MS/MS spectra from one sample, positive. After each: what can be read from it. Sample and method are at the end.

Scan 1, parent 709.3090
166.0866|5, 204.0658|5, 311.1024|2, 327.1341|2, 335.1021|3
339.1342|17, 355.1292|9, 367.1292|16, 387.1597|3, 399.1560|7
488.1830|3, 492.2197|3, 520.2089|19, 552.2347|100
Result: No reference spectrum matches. Candidate ion formulas, none certain: C36H45N4O11+, score 0.09. Low-mass fragments fit 166.0866 C9H12NO2+. Retention 172 s.

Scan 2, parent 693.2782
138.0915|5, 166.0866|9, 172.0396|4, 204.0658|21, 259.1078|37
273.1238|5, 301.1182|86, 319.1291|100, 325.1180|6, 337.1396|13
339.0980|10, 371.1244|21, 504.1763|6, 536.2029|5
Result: Tentative composition C35H41N4O11+. Estimated probability 0.71. Retention 170 s.
Peaks: 138.0915 C8H12NO+ | 166.0866 C9H12NO2+ | 172.0396 C10H6NO2+ | 204.0658 C11H10NO3+ | 259.1078 C14H15N2O3+ | 273.1238 C15H17N2O3+ | 301.1182 C16H17N2O4+ | 319.1291 C16H19N2O5+ | 325.1180 C18H17N2O4+ | 337.1396 C16H21N2O6+ | 339.0980 C18H15N2O5+ | 371.1244 C19H19N2O6+ | 504.1763 C27H26N3O7+ | 536.2029 C28H30N3O8+

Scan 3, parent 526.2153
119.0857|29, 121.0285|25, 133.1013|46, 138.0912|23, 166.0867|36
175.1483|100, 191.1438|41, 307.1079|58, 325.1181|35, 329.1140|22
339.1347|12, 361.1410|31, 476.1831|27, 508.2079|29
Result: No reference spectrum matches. No formula scored well. Low-mass fragments fit 166.0867 C9H12NO2+, 138.0912 C8H12NO+, 133.1013 C10H13+, 119.0857 C9H11+. Retention 172 s.

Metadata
Organism: Cucumis melo
Mass spectrometer: Q Exactive
Run details: treatment: Pseudomonas 1606 and 3610 together; material: leaf 6
Study: bacterized plants
Tags: Bacterized plants
MassIVE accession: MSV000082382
